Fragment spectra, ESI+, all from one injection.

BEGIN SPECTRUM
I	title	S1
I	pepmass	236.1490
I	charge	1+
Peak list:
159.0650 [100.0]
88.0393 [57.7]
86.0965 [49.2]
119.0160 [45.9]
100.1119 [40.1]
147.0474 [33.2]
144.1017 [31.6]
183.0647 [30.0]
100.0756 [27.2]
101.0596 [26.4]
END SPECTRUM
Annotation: Tentative composition C10H22NO5+. This ion alone may not settle the call. It comes off at 0.5 min.

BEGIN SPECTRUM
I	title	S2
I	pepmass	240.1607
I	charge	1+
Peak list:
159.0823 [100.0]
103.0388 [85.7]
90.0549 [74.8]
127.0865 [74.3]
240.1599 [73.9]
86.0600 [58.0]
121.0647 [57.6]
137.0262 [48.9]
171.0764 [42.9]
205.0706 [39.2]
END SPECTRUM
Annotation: Fragments with one fitting formula: 121.0647 C8H9O+, 103.0388 C4H7O3+, 90.0549 C3H8NO2+, 86.0600 C4H8NO+. No formula scored well. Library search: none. It comes off at 0.4 min.

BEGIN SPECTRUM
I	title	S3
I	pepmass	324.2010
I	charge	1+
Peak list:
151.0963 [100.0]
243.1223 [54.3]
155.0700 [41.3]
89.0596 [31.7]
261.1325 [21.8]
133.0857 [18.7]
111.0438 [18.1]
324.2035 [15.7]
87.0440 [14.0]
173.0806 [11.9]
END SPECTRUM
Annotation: C14H30NO7+; most likely C14H26O7 as [M+NH4]+. No structure assigned. It comes off at 1.5 min.

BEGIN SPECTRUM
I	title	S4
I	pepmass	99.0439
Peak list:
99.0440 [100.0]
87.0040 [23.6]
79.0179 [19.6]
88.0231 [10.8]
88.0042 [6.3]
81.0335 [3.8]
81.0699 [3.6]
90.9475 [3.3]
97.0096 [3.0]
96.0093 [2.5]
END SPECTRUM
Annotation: Losses from the precursor: H2O to 81.0335. C5H7O2+; most likely C5H6O2 as [M+H]+. No structure assigned. It comes off at 1.0 min.

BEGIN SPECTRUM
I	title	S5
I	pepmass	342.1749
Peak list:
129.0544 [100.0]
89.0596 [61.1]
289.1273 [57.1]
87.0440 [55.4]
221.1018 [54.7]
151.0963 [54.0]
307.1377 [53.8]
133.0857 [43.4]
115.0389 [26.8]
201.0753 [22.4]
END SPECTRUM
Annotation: Losses from the precursor: H2O + NH3 to 307.1377. C13H28NO9+; most likely C13H24O9 as [M+NH4]+. No structure assigned. A better scan would help confirm this. It comes off at 1.5 min.

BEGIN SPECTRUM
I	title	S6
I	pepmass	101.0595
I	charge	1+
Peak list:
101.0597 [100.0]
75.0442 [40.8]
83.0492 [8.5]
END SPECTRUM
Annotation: Losses from the precursor: H2O to 83.0492. Tentative composition C5H9O2+. May be an in-source fragment. It comes off at 1.6 min.

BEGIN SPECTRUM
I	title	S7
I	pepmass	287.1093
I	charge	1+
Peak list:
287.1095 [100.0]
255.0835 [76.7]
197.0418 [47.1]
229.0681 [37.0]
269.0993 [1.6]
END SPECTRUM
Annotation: Losses from the precursor: CH4O to 255.0835. Tentative composition C11H20NaO7+. This ion alone may not settle the call. It comes off at 1.0 min.

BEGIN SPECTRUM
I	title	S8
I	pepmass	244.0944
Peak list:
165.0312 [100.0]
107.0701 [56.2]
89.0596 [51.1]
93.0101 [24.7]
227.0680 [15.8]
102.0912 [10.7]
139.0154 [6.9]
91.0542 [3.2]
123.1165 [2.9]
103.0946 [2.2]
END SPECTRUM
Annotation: Losses from the precursor: NH3 to 227.0680. Fragments with one fitting formula: 107.0701 C4H11O3+, 102.0912 C5H12NO+, 89.0596 C4H9O2+. Ranked ion formulas (unconfirmed): C7H19NO6P+, score 0.36; C9H19KNO4+, score 0.29. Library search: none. It comes off at 1.3 min.

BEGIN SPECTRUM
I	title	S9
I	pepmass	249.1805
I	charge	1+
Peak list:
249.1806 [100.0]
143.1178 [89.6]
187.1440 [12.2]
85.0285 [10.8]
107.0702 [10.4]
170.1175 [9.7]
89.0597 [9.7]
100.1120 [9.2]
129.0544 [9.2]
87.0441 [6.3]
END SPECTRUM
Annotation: Fragments: 187.1440 C9H19N2O2+, 143.1178 C7H15N2O+. Tentative composition C11H25N2O4+. It comes off at 0.6 min.

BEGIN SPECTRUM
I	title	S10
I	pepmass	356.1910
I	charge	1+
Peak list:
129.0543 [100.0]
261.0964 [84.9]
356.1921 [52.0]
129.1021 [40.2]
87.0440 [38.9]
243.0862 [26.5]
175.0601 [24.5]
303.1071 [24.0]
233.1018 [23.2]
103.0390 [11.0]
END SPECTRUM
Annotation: Fragments with one fitting formula: 129.1021 C6H13N2O+, 129.0543 C6H9O3+, 103.0390 C4H7O3+, 87.0440 C4H7O2+. No formula scored well. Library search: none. It comes off at 0.9 min.

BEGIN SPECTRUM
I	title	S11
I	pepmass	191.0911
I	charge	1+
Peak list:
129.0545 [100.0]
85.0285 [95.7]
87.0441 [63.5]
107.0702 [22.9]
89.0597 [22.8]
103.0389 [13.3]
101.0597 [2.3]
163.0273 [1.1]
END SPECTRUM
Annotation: Likely 2-(2-hydroxyethoxy)ethyl 3-oxobutanoate, CC(=O)CC(=O)OCCOCCO (C8H14O5, [M+H]+). It comes off at 0.6 min.
Possible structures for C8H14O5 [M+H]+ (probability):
  2-(2-hydroxyethoxy)ethyl 3-oxobutanoate, CC(=O)CC(=O)OCCOCCO, p=0.72
  3-[2-(2-hydroxyethoxy)ethoxy]-2-methylprop-2-enoic acid, CC(=COCCOCCO)C(=O)O, p=0.03
  not listed, p=0.25

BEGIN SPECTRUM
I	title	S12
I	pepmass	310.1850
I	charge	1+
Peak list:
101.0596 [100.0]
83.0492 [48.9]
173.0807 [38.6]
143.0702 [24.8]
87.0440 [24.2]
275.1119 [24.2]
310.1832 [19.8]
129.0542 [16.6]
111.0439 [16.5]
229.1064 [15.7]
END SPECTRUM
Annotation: Main product ions: 143.0702 C7H11O3+, 129.0542 C6H9O3+, 111.0439 C6H7O2+, 101.0596 C5H9O2+, 87.0440 C4H7O2+, 83.0492 C5H7O+. Tentative composition C13H28NO7+. It comes off at 1.1 min.

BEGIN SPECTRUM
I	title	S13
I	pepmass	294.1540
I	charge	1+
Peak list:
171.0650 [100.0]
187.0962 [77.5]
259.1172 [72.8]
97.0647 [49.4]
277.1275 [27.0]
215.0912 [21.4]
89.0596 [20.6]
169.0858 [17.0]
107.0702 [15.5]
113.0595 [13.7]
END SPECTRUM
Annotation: Losses from the precursor: NH3 to 277.1275, H2O + NH3 to 259.1172. C12H24NO7+; most likely C12H20O7 as [M+NH4]+. No structure assigned. It comes off at 1.8 min.

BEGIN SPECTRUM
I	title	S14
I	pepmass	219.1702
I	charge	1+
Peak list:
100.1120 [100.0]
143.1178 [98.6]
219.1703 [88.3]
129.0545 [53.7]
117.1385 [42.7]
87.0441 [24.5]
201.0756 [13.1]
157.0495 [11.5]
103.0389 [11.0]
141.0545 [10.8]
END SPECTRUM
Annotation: Fragments: 143.1178 C7H15N2O+, 117.1385 C6H17N2+, 100.1120 C6H14N+, 87.0441 C4H7O2+. Tentative composition C10H23N2O3+. It comes off at 0.6 min.

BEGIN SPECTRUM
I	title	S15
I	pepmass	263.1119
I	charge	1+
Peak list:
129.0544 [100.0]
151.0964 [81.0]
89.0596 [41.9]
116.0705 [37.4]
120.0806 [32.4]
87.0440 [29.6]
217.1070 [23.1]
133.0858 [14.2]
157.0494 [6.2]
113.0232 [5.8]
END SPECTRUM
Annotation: Losses from the precursor: CH2O2 to 217.1070. Fragments with one fitting formula: 157.0494 C7H9O4+, 151.0964 C6H15O4+, 133.0858 C6H13O3+, 129.0544 C6H9O3+, 120.0806 C8H10N+, 116.0705 C5H10NO2+, 89.0596 C4H9O2+, 87.0440 C4H7O2+. No formula scored well. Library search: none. It comes off at 1.6 min.

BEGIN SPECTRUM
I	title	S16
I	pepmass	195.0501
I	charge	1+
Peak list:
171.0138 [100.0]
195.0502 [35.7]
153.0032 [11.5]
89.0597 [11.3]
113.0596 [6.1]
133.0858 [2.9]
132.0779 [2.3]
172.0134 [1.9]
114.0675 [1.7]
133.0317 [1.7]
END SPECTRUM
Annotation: Losses from the precursor: C3H6 to 153.0032. Fragments with one fitting formula: 89.0597 C4H9O2+. No formula scored well. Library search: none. It comes off at 0.6 min.

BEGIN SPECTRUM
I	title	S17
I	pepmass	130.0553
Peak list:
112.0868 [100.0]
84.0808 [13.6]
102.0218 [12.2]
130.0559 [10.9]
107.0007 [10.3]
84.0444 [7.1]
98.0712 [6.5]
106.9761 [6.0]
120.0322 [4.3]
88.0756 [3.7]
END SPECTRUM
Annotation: Fragments with one fitting formula: 84.0808 C5H10N+. No formula scored well. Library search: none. It comes off at 0.3 min.

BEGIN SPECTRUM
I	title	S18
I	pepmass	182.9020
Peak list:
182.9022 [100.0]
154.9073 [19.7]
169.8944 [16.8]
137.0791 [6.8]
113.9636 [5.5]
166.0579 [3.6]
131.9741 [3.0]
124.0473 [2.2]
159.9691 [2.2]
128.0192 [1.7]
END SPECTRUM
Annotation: Reads as inorganic or metal-containing ion. It comes off at 0.4 min.

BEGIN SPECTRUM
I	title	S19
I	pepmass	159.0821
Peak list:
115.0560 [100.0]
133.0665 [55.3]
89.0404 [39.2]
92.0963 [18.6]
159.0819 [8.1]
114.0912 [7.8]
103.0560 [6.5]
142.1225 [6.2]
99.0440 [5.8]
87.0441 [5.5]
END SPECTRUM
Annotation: No formula scored well. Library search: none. It comes off at 0.5 min.

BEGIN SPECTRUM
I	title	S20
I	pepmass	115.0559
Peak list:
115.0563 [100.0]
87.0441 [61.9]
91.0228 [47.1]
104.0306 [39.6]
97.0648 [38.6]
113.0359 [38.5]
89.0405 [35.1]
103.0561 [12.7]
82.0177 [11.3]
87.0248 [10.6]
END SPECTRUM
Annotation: Losses from the precursor: C2H4 to 87.0248. No formula scored well. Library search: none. It comes off at 0.4 min.

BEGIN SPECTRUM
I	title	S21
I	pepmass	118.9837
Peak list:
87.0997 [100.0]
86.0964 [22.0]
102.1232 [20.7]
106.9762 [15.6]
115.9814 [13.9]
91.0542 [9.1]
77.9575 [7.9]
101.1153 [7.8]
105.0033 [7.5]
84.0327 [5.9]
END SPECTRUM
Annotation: No formula scored well. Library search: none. It comes off at 0.4 min.

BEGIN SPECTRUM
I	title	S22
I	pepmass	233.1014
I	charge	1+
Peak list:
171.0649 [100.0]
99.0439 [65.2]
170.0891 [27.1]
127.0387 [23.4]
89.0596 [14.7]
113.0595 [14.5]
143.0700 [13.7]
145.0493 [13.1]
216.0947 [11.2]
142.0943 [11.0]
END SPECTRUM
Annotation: Tentative composition C10H17O6+. It comes off at 1.5 min.

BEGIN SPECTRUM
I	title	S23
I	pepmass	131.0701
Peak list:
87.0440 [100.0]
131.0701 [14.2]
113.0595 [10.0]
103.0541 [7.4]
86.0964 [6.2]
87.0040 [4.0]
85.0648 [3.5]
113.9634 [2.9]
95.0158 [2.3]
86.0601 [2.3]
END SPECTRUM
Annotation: Losses from the precursor: H2O to 113.0595. Peaks explained: 113.0595 C6H9O2+, 87.0440 C4H7O2+. C6H11O3+; most likely C6H10O3 as [M+H]+. No structure assigned. It comes off at 0.5 min.
Possible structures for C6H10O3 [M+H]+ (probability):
  (Hydroxyethyl)methacrylate, C=C(C)C(=O)OCCO, p=0.33
  not listed, p=0.67

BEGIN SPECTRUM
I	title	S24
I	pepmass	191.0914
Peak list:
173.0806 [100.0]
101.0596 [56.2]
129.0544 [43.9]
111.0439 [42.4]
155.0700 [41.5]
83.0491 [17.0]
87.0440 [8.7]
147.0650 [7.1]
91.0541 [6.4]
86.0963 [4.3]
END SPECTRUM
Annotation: Losses from the precursor: H2O to 173.0806, 2 H2O to 155.0700. Assigned ions: 173.0806 C8H13O4+, 101.0596 C5H9O2+. Tentatively 6-(2-hydroxyethoxy)-6-oxohexanoic acid, O=C(O)CCCCC(=O)OCCO (C8H14O5, [M+H]+). It comes off at 1.2 min.
Possible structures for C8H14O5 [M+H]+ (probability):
  6-(2-hydroxyethoxy)-6-oxohexanoic acid, O=C(O)CCCCC(=O)OCCO, p=0.52
  5-(2-hydroxy-1,3-dioxolan-2-yl)pentanoic acid, O=C(O)CCCCC1(O)OCCO1, p=0.03
  not listed, p=0.45

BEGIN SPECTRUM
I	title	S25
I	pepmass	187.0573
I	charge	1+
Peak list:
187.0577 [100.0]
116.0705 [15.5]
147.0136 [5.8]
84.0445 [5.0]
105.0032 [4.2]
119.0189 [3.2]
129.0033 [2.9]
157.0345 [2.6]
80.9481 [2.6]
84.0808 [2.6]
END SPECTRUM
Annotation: Fragments with one fitting formula: 84.0445 C4H6NO+. No formula scored well. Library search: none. It comes off at 0.4 min.

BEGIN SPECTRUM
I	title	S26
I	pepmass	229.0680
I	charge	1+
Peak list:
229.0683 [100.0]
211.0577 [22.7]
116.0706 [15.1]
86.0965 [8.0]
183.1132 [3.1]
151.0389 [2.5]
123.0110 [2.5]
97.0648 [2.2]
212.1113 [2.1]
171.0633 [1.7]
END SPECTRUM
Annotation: Losses from the precursor: H2O to 211.0577. Fragments with one fitting formula: 97.0648 C6H9O+. No formula scored well. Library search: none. It comes off at 0.7 min.

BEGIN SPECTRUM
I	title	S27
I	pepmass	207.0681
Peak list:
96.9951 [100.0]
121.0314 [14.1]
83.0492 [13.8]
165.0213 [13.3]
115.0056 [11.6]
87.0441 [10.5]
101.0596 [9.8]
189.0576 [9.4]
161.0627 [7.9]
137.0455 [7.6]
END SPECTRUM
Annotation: Losses from the precursor: C3H6 to 165.0213. C8H15O4S+; most likely C8H14O4S as [M+H]+. No structure assigned. It comes off at 0.5 min.

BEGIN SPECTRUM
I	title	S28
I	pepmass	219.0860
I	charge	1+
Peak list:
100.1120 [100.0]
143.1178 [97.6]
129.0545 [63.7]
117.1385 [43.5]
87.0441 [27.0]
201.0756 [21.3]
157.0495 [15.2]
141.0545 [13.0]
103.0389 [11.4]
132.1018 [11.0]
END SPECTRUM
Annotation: Losses from the precursor: H2O to 201.0756, C5H8O4 to 87.0441. C9H15O6+; most likely C9H14O6 as [M+H]+. No structure assigned. Much of the strong signal is not assigned to this ion. It comes off at 0.6 min.

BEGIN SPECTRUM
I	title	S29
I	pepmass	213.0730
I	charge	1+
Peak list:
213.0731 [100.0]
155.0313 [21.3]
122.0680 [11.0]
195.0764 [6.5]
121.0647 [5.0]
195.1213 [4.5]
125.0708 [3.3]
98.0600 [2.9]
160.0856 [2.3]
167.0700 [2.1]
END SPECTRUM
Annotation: The ion is C8H14NaO5+. This ion alone may not settle the call. It comes off at 0.5 min.

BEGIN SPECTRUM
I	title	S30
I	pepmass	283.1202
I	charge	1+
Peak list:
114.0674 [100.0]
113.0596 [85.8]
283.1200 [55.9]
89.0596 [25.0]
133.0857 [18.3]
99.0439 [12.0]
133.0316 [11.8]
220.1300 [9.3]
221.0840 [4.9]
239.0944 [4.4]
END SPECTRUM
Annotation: Ranked ion formulas (unconfirmed): C11H23O6S+, score 0.83. Top candidate: [M+H]+ of C11H22O6S. If C11H23O6S+: fragment formulas: 221.0840 C9H17O4S+, 133.0857 C6H13O3+, 133.0316 C5H9O2S+, 113.0596 C6H9O2+, 99.0439 C5H7O2+, 89.0596 C4H9O2+. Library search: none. It comes off at 1.6 min.

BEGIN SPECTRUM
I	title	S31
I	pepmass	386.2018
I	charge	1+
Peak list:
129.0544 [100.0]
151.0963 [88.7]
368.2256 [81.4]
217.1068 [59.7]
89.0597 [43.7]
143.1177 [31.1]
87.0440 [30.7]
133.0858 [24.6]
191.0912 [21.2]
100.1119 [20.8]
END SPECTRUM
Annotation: Fragments with one fitting formula: 143.1177 C7H15N2O+, 133.0858 C6H13O3+, 129.0544 C6H9O3+, 100.1119 C6H14N+, 89.0597 C4H9O2+, 87.0440 C4H7O2+. No formula scored well. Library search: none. It comes off at 1.8 min.

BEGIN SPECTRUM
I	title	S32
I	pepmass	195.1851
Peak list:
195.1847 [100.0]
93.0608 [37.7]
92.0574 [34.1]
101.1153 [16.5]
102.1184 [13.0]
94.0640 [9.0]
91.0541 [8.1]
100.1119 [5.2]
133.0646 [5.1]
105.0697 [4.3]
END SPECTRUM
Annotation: Fragments with one fitting formula: 100.1119 C6H14N+. No formula scored well. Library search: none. It comes off at 1.1 min.

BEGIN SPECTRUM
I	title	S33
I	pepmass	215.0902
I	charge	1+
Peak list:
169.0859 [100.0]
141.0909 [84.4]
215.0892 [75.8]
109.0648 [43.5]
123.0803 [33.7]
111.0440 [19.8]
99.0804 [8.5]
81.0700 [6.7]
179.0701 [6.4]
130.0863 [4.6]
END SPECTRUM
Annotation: Losses from the precursor: CH2O2 to 169.0859, C2H2O3 to 141.0909. Fragments with one fitting formula: 141.0909 C8H13O2+, 123.0803 C8H11O+, 111.0440 C6H7O2+, 109.0648 C7H9O+, 99.0804 C6H11O+, 81.0700 C6H9+. Ranked ion formulas (unconfirmed): C10H15O5+, score 0.90. Top candidate: [M+H]+ of C10H14O5. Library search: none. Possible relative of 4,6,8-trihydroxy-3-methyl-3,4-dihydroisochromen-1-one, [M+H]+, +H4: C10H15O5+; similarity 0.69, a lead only. It comes off at 0.8 min.

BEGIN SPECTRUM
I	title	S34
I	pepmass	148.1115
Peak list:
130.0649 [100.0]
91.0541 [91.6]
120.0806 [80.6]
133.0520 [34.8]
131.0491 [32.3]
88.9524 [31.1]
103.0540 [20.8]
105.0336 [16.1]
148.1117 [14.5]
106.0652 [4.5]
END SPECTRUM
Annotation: Losses from the precursor: C2H4 to 120.0806, C2H7N to 103.0540. Fragments: 120.0806 C8H10N+, 91.0541 C7H7+. The ion is C10H14N+. It comes off at 1.4 min.

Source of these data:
Organism or sample type: Homo sapiens
MS platform: Q Exactive
Study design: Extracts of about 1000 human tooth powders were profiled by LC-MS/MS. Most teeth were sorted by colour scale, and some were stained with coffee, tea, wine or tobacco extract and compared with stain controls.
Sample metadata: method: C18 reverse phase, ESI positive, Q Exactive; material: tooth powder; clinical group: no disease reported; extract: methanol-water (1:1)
Study: phase2 1000 teeth
Accession: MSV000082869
